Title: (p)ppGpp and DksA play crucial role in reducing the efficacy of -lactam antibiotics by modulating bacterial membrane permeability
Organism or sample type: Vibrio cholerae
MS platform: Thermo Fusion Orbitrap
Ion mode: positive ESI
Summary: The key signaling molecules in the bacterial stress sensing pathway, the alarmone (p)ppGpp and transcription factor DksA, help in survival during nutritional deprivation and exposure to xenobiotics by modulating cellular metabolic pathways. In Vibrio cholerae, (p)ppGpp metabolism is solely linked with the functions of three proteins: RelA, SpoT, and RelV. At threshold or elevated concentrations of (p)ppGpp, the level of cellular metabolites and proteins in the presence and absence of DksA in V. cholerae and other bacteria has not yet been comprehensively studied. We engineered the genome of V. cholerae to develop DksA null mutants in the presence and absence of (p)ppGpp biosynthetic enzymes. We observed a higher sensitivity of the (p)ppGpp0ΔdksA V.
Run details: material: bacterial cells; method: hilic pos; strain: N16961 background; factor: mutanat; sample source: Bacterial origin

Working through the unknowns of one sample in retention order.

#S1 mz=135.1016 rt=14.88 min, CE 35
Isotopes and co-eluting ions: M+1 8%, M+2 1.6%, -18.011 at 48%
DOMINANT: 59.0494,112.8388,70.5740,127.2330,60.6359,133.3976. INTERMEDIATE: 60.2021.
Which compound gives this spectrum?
Composition C6H15O3+; not identified further. A better scan would help confirm this. Much of the strong signal is not assigned to this ion.

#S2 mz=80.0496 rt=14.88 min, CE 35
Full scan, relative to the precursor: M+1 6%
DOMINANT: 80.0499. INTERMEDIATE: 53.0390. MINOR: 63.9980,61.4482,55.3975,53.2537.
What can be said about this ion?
Composition C5H6N+; not identified further. Estimated probability 1.00.
Peak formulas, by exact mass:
53.0390 = C4H5+ (HCN lost)
80.0499 = precursor

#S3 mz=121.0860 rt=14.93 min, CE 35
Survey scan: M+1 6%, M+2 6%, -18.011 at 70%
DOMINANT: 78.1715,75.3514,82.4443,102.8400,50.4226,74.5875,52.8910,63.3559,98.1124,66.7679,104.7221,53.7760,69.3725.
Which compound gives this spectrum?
Ion formula probably C5H13O3+. A better scan would help confirm this. Much of the strong signal is not assigned to this ion.

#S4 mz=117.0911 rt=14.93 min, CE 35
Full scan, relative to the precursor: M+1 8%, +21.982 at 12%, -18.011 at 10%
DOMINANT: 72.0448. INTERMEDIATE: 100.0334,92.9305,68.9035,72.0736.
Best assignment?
Likely formula C6H12O2 ([M+H]+, ion C6H13O2+). Much of the strong signal is not assigned to this ion.

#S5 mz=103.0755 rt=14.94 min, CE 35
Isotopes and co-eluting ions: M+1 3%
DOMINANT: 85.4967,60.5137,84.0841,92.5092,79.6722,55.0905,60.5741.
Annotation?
Composition C5H11O2+; not identified further. A better scan would help confirm this. Much of the strong signal is not assigned to this ion.

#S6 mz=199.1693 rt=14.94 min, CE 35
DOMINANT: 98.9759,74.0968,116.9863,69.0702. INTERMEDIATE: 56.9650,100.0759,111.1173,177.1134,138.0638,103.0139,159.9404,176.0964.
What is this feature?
Ion formula probably C12H23O2+. Much of the strong signal is not assigned to this ion. The spectrum may be mixed.

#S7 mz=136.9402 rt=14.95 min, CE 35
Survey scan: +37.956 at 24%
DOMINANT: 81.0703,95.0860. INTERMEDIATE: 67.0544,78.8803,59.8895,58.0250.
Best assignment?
No confident formula. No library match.

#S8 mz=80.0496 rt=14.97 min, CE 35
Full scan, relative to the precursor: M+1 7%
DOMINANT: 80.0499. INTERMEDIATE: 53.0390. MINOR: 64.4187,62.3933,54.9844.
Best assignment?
Composition C5H6N+; not identified further. A better scan would help confirm this. Estimated probability 0.97.
Peak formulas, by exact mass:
53.0390 = C4H5+ (HCN lost)
80.0499 = precursor

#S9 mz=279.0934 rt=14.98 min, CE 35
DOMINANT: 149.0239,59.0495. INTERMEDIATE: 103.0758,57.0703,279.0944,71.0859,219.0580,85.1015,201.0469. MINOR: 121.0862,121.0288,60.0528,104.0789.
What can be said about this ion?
Ion formula probably C18H16OP+. Much of the strong signal is not assigned to this ion. The spectrum may be mixed.

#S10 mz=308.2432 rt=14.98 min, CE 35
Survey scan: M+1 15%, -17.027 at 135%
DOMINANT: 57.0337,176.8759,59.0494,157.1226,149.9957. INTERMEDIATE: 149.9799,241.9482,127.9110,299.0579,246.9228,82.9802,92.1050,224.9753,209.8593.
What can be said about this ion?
Composition C15H34NO5+; not identified further. This ion alone may not settle the call. Much of the strong signal is not assigned to this ion.

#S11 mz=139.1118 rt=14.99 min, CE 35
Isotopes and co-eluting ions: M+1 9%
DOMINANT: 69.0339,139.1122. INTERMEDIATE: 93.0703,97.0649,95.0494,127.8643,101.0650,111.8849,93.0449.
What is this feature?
[M+H]+ of C9H14O; best candidate, uncertain: Isophorone, CC1=CC(=O)CC(C)(C)C1. Estimated probability 0.50.
Possible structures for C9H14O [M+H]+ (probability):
Isophorone, CC1=CC(=O)CC(C)(C)C1 (50%)
3,4,5-trimethylcyclohex-2-en-1-one, CC1=CC(=O)CC(C)C1C (7%)
4-ethyl-3,4-dimethylcyclopent-2-en-1-one, CCC1(C)CC(=O)C=C1C (5%)
5-ethyl-3-methylcyclohex-2-en-1-one, CCC1CC(=O)C=C(C)C1 (3%)
something else (35%)
Peak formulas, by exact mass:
69.0339 = C4H5O+ (C5H10 lost)
93.0703 = C7H9+ (C2H6O lost)
95.0494 = C6H7O+ (C3H8 lost)
97.0649 = C6H9O+ (C3H6 lost)
139.1122 = precursor

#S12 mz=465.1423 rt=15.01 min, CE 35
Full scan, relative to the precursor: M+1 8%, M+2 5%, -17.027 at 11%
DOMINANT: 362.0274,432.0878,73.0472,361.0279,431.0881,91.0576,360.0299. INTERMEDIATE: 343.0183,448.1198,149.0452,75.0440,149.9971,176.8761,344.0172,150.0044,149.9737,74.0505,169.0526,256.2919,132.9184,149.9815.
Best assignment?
Reads as metal adduct ion. Estimated probability 0.81.

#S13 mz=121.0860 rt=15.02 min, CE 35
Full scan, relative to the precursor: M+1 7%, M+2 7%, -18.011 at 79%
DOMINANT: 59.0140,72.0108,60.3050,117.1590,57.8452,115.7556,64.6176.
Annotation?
Ion formula probably C5H13O3+. Much of the strong signal is not assigned to this ion.

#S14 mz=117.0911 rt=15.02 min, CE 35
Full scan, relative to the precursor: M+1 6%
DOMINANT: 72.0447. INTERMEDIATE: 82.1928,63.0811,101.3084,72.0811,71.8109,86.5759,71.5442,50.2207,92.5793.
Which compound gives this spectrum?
Likely formula C6H12O2 ([M+H]+, ion C6H13O2+). Much of the strong signal is not assigned to this ion.

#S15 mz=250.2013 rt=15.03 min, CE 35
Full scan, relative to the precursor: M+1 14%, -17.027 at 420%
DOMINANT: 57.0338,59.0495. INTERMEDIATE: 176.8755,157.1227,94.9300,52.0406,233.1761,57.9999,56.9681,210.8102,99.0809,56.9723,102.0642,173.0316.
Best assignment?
Likely formula C12H24O4 ([M+NH4]+, ion C12H28NO4+). A better scan would help confirm this. Estimated probability 0.76.
Possible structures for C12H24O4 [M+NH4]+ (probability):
C=CCOCC(C)OCC(C)OCC(C)O (31%)
2-[2-(2-prop-2-enoxypropoxy)propoxy]propan-1-ol, C=CCOC(C)COC(C)COC(C)CO (7%)
something else (62%)
Peak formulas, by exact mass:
57.0338 = C3H5O+
59.0495 = C3H7O+
99.0809 = C6H11O+
157.1227 = C9H17O2+ (C3H11NO2 lost)
233.1761 = C12H25O4+ (NH3 lost)

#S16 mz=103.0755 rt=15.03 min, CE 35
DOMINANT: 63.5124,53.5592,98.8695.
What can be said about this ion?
Composition C5H11O2+; not identified further. A better scan would help confirm this. Much of the strong signal is not assigned to this ion.
